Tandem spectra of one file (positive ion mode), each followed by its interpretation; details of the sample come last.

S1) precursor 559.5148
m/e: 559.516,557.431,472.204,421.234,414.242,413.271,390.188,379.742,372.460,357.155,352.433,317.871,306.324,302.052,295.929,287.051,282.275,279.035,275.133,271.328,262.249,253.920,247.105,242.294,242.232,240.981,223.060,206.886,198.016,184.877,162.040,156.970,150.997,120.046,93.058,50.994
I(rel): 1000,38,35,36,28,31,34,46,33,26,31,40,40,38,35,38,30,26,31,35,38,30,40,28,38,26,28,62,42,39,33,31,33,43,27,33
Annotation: Ion formula probably C34H68N2NaO2+. Another ion of the same compound would help confirm this. tR 10.5 min.

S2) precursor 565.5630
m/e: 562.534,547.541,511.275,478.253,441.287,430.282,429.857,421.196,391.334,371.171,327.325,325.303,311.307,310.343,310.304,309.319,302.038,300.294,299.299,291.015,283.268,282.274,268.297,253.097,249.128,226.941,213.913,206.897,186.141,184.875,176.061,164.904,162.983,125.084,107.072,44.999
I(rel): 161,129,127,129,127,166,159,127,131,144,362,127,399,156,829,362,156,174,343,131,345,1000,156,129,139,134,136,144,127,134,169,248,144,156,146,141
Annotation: Ion formula probably C36H73N2O2+. A better scan would help confirm this. Some main peaks are unassigned, so the spectrum may be mixed. tR 10.4 min.

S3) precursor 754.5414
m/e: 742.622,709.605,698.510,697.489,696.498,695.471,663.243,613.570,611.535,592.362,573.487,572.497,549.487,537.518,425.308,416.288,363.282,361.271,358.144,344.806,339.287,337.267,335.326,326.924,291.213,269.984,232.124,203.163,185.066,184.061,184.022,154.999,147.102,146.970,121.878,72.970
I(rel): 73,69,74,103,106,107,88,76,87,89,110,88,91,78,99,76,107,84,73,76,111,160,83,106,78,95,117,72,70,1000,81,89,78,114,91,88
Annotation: Mass differences fit C3H9N to 695.471. tR 9.3 min.

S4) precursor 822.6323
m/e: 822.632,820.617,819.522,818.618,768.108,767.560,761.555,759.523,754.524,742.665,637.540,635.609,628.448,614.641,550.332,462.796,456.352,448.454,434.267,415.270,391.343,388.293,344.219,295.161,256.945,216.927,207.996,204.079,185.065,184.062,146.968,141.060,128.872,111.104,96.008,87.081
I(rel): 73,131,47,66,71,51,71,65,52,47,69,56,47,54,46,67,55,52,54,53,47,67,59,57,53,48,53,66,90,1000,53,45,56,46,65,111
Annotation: Ion formula C48H89NO7P+; adduct and structure open. A better scan would help confirm this. Some main peaks are unassigned, so the spectrum may be mixed. tR 9.4 min.

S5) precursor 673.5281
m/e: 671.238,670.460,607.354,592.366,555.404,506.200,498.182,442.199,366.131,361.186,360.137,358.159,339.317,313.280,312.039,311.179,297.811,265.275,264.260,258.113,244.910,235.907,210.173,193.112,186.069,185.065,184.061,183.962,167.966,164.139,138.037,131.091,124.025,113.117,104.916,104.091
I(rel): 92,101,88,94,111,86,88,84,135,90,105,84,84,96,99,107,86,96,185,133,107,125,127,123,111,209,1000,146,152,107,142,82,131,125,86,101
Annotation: Ion formula probably C37H74N2O6P+. A better scan would help confirm this. tR 9.2 min.

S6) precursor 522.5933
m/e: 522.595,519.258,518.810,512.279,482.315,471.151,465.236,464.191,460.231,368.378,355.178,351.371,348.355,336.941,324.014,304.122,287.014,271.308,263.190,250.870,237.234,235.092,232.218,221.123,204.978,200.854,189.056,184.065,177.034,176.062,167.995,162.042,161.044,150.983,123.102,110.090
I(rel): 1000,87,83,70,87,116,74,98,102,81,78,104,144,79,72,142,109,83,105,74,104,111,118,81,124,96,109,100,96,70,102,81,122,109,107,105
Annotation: Ion formula probably C36H76N+. A better scan would help confirm this. Some main peaks are unassigned, so the spectrum may be mixed. tR 9.5 min.

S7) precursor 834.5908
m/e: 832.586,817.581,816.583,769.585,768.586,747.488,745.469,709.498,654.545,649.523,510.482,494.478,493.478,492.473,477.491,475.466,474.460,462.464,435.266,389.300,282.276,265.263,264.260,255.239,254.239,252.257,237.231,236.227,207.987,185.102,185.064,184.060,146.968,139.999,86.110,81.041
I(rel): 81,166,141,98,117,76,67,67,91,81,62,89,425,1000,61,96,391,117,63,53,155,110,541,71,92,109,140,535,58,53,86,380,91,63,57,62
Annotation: Ion formula C44H84NO13+; adduct and structure open. tR 9.6 min.

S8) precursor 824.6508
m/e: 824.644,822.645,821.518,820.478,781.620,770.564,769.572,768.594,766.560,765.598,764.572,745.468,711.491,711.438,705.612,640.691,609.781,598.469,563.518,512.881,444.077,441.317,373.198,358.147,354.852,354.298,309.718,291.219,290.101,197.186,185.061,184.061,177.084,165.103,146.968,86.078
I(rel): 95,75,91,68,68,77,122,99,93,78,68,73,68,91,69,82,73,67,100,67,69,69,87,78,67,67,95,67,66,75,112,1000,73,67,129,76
annotation: precursor,-,-,-,-,-,-,C44H83NO7P+,-,-,-,-,-,-,C41H86O6P+,-,-,-,-,-,-,C32H41O+,-,-,-,C21H40NO3+,-,-,-,-,-,-,-,-,-,-
Annotation: Likely the lipid PC O-40:4 (C48H90NO7P, [M+H]+). A better scan would help confirm this. Confidence 0.75. tR 9.5 min.

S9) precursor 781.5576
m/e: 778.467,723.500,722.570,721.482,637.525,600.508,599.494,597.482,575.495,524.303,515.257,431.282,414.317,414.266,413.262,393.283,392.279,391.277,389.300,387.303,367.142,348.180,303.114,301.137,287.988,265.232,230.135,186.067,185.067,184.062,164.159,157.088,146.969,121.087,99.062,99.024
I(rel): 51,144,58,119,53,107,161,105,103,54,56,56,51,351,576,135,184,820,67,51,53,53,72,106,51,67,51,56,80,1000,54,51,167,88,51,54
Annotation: Ion formula probably C44H79NO8P+. What was isolated is the M+1 isotope of that ion. Confidence 0.61. tR 9.8 min.

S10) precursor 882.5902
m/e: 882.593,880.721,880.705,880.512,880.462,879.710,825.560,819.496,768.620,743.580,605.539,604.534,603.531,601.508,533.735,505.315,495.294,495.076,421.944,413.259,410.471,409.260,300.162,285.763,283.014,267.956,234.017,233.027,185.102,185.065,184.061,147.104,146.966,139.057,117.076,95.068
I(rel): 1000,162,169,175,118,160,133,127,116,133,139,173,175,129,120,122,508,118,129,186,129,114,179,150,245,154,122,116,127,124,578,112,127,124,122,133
annotation: precursor,-,-,-,-,-,-,-,-,C44H80NaO7+,-,C38H70NO4+,-,-,-,C27H46NaO7+,-,-,-,-,C28H60N+,C23H37O6+,-,-,-,-,-,C6H10NaO8+,-,-,-,C10H13N+•,-,-,-,-
Annotation: Tentatively the lipid Hex2Cer 34:2;O2 (C46H85NO13, [M+Na]+). Another ion of the same compound would help confirm this. Confidence 0.69. tR 9.7 min.

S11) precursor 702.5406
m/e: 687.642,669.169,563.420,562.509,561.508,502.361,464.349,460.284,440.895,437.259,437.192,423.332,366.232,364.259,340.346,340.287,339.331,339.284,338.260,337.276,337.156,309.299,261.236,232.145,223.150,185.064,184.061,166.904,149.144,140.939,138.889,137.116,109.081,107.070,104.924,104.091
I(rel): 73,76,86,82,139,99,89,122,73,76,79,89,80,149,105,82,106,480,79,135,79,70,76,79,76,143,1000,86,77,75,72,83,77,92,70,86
annotation: -,-,-,-,-,-,C24H51NO5P+,C23H43NO6P+,-,-,-,-,-,C18H39NO4P+,-,-,-,-,-,-,C18H26O4P+,-,-,-,C17H19+,-,-,-,-,-,-,-,-,C4H11O3+,-,-
Annotation: Ion formula probably C39H77NO7P+. Likely class: Glycerophospholipids. Confidence 0.75. tR 9.1 min.

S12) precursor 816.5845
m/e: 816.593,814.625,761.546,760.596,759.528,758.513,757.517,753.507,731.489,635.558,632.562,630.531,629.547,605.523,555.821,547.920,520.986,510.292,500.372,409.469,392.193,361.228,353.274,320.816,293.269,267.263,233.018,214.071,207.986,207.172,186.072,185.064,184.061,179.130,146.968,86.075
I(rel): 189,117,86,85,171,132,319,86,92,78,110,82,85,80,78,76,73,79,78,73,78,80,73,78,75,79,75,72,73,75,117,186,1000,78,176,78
annotation: -,-,C41H77O12+,C42H82NO10+,C41H75O12+,C41H74O12+•,-,-,C39H71O12+,C40H75O5+,C40H74NO4+,C36H72NO7+,C41H73O4+,-,-,-,-,C23H44NO11+,-,-,C17H30NO9+,-,-,-,-,-,-,C9H12NO5+,-,-,-,-,-,-,-,-
Annotation: Ion formula probably C44H82NO12+. Another ion of the same compound would help confirm this. Confidence 0.73. tR 9.7 min.

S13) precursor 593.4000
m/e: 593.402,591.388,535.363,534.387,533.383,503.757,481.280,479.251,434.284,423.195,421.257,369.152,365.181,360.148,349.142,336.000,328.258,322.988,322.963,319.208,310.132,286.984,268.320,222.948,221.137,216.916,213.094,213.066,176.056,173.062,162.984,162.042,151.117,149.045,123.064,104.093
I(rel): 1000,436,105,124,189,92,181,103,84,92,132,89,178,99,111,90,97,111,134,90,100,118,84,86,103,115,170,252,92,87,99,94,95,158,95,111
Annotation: Ion formula probably C32H58NaO8+. A better scan would help confirm this. tR 10.1 min.

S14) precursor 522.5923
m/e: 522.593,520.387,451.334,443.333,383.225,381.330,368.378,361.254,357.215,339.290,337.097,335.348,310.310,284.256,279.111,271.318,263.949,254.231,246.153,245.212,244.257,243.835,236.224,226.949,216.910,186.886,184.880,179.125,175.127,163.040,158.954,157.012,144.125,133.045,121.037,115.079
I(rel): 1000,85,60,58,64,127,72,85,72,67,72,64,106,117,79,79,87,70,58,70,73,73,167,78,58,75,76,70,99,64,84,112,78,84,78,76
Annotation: Ion formula probably C36H76N+. A better scan would help confirm this. tR 10.0 min.

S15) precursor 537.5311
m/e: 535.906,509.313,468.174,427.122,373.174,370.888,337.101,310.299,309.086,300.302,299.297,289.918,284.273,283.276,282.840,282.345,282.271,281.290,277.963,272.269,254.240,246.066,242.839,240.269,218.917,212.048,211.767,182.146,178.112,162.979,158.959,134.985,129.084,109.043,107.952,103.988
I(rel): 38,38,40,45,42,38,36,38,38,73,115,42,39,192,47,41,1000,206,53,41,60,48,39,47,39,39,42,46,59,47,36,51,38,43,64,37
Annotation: Ion formula probably C34H69N2O2+. A better scan would help confirm this. Some main peaks are unassigned, so the spectrum may be mixed. tR 10.5 min.

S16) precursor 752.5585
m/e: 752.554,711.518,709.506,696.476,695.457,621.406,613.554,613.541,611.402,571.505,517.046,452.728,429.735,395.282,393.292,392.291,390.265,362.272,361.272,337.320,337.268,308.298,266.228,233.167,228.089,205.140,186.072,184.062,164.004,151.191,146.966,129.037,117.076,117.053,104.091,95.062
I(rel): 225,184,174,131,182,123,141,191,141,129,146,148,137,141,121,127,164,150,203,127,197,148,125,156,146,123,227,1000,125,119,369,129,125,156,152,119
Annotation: Ion formula probably C43H79NO7P+. tR 9.5 min.

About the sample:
Source: Homo sapiens
Instrument: maXis
Preparation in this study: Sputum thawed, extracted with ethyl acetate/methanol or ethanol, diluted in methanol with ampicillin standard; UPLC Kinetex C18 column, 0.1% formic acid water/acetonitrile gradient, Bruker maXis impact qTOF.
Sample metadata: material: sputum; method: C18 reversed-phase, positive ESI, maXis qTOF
Title: Cross Sectional CF Sputum Samples
